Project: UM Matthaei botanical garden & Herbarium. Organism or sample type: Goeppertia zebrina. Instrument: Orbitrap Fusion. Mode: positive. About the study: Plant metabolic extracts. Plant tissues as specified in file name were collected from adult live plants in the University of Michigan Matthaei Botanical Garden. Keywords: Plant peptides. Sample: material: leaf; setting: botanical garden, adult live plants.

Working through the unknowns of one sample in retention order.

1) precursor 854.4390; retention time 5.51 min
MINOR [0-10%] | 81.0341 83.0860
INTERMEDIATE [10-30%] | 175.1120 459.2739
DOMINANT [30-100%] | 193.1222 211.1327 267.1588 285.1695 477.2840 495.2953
Main product ions: 285.1695 C15H25O5+, 211.1327 C12H19O3+. Best ion formula, uncertain: C39H68NO19+.

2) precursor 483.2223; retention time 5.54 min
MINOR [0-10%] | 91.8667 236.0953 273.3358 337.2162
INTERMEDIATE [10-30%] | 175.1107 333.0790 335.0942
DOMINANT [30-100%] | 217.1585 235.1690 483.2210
Ion C24H35O10+, likely [M+H]+ of C24H34O10; structure open. Likely class: Prenol lipids. This scan alone may not settle the call.

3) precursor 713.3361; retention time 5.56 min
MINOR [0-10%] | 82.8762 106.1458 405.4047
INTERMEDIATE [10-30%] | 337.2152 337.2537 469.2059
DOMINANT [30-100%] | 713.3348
Best ion formula, uncertain: C35H53O15+. This ion alone may not settle the call.

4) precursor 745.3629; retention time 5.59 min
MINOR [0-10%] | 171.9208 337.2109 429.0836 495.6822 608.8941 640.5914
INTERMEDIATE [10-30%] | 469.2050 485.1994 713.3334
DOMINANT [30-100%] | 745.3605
Formula candidates: C43H58N2O3PS2+, score 0.19.

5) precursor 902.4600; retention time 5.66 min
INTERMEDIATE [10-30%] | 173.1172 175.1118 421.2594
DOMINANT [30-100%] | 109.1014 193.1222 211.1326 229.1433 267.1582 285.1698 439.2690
Low-mass fragments fit 109.1014 C8H13+.

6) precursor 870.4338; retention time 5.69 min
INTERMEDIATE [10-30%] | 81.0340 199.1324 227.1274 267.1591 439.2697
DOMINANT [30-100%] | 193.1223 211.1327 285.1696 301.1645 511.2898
Assigned ions: 211.1327 C12H19O3+, 193.1223 C12H17O2+. Best ion formula, uncertain: C39H68NO20+.

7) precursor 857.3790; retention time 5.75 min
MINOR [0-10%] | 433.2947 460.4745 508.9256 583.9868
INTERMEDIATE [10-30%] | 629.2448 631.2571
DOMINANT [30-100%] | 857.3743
Best ion formula, uncertain: C39H62NaO19+. This ion alone may not settle the call.

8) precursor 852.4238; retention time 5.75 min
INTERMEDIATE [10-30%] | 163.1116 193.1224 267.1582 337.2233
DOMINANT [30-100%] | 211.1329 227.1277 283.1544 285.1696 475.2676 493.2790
Fragments: 493.2790 C27H41O8+, 227.1277 C12H19O4+. Best ion formula, uncertain: C39H66NO19+.

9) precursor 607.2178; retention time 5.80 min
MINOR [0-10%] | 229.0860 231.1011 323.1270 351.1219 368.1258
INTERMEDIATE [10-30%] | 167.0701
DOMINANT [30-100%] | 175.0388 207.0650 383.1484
Formula candidates: C33H35O11+, score 0.75. Top candidate: [M+H]+ of C33H34O11. Assuming C33H35O11+: fragments: 383.1484 C22H23O6+, 207.0650 C11H11O4+, 175.0388 C10H7O3+.

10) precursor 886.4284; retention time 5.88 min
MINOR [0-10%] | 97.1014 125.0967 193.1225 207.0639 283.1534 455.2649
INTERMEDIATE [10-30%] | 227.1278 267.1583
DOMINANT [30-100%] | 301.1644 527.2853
Low-mass fragments fit 125.0967 C8H13O+, 97.1014 C7H13+.

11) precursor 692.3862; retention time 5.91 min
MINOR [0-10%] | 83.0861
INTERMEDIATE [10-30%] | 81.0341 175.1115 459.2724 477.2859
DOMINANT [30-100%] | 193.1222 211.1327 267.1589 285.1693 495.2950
Peaks explained: 495.2950 C27H43O8+, 285.1693 C15H25O5+, 211.1327 C12H19O3+, 193.1222 C12H17O2+. Probably MGDG 24:4;O4, C33H54O14, as [M+NH4]+.

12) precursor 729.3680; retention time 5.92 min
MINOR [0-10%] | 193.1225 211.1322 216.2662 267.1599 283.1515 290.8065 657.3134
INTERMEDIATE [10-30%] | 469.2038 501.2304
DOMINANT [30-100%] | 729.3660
Formula candidates: C34H58NaO15+, score 0.20.

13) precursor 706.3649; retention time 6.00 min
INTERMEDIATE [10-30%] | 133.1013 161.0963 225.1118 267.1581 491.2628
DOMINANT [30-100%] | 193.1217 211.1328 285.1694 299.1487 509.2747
Main product ions: 509.2747 C27H41O9+, 299.1487 C15H23O6+, 211.1328 C12H19O3+. A weak lead: MGDG 24:5;O5, C33H52O15, [M+NH4]+.

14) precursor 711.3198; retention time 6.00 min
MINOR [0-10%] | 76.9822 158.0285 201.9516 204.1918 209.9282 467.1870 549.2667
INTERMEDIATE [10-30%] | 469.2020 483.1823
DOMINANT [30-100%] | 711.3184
Losses from the precursor: C6H10O5 to 549.2667. Ion formula C33H52NaO15+; adduct and structure open. This ion alone may not settle the call.

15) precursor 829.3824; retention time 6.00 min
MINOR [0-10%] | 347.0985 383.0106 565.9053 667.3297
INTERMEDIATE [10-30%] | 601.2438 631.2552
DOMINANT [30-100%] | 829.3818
Losses from the precursor: C6H10O5 to 667.3297. Main product ions: 631.2552 C27H44NaO15+, 383.0106 C11H11O15+, 347.0985 C14H19O10+. Ion C38H62NaO18+, likely [M+Na]+ of C38H62O18; structure open.

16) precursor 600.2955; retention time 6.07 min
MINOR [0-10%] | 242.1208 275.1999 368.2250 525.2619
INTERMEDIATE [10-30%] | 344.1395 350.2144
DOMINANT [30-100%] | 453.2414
Ion C28H46N3O9S+, likely [M+H]+ of C28H45N3O9S; structure open. Likely class: Carboxylic acids and derivatives. This ion alone may not settle the call.

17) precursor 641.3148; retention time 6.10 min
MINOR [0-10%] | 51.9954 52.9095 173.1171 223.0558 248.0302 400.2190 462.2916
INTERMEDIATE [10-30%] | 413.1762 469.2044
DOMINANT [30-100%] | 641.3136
Best ion formula, uncertain: C30H50NaO13+. This scan alone may not settle the call.

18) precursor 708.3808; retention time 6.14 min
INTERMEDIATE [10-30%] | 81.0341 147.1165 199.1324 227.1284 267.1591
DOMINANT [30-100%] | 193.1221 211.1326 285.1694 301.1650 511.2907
Fragments: 301.1650 C15H25O6+, 285.1694 C15H25O5+, 211.1326 C12H19O3+, 193.1221 C12H17O2+. Ion C33H58NO15+, likely [M+NH4]+ of C33H54O15; structure open.

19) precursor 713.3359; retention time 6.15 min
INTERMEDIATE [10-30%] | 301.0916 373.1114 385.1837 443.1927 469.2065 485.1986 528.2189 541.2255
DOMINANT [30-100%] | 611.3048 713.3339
Ion C33H54NaO15+, likely [M+Na]+ of C33H54O15; structure open. This ion alone may not settle the call.

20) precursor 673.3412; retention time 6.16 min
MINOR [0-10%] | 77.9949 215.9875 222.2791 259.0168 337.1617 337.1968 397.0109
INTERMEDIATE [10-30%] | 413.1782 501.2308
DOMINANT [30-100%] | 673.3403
Formula candidates: C31H54NaO14+, score 0.42.

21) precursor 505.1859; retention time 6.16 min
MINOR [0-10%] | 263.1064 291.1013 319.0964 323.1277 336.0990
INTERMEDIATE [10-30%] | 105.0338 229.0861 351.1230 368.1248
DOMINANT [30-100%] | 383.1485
Fragments: 383.1485 C22H23O6+, 105.0338 C7H5O+. Best ion formula, uncertain: C29H29O8+.

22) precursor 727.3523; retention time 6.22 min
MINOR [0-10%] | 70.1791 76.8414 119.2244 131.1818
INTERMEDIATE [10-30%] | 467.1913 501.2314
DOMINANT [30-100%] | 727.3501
Best ion formula, uncertain: C36H55O15+. This ion alone may not settle the call.

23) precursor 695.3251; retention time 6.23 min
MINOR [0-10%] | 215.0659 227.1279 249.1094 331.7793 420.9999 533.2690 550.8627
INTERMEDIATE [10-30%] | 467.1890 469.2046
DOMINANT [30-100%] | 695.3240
Main product ions: 469.2046 C21H34NaO10+, 467.1890 C21H32NaO10+. Best ion formula, uncertain: C33H52NaO14+.

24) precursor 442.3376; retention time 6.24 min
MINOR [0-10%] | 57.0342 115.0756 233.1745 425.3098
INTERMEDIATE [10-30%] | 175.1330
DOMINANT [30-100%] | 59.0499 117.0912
Fragment formulas: 117.0912 C6H13O2+, 59.0499 C3H7O+. [M+NH4]+ of C21H44O8, probably PPG (7), CC(O)COC(C)COC(C)COC(C)COC(C)COC(C)COC(C)CO. Likely class: Organooxygen compounds.
Ranked candidates for C21H44O8 [M+NH4]+: PPG (7), CC(O)COC(C)COC(C)COC(C)COC(C)COC(C)COC(C)CO 0.86 | CC(O)COCC(C)OCC(C)OCC(C)OCC(C)OCC(C)OCC(C)O 0.03 | not listed 0.11

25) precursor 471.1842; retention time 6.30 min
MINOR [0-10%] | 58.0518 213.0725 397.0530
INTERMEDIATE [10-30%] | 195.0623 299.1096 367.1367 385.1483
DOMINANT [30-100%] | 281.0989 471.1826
Fragment formulas: 367.1367 C16H24NaO8+, 299.1096 C12H20NaO7+, 281.0989 C12H18NaO6+, 195.0623 C8H12NaO4+. [M+Na]+ of C20H32O11, probably CC(O)CC(=O)OC(C)CC(=O)OC(C)CC(=O)OC(C)CC(=O)OC(C)CC(=O)O. Likely class: Carboxylic acids and derivatives.
Ranked candidates for C20H32O11 [M+Na]+: CC(O)CC(=O)OC(C)CC(=O)OC(C)CC(=O)OC(C)CC(=O)OC(C)CC(=O)O 0.78 | not listed 0.22

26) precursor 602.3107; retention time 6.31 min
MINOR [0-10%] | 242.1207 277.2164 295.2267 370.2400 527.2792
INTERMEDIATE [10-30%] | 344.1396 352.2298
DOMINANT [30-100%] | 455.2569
Best ion formula, uncertain: C28H48N3O9S+. Likely class: Carboxylic acids and derivatives. This ion alone may not settle the call.

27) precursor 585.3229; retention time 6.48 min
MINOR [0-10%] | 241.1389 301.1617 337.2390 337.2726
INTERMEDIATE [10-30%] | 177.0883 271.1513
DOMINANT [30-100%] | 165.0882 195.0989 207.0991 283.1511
Best ion formula, uncertain: C28H50NaO11+. This ion alone may not settle the call.

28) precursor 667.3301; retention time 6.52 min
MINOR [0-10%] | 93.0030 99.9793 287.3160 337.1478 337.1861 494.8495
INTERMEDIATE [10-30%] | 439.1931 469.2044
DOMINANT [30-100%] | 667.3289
Ion formula C32H52NaO13+; adduct and structure open. This scan alone may not settle the call.

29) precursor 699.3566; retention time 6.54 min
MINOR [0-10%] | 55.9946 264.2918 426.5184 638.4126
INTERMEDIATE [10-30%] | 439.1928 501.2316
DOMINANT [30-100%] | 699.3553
Formula candidates: C33H56NaO14+, score 0.14.

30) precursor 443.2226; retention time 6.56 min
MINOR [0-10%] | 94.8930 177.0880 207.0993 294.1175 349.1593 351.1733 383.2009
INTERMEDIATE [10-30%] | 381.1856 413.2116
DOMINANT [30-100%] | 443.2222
Losses from the precursor: CH2O to 413.2116, C2H4O2 to 383.2009. Peaks explained: 413.2116 C15H30N6NaO6+, 381.1856 C14H26N6NaO5+. Best ion formula, uncertain: C16H32N6NaO7+.
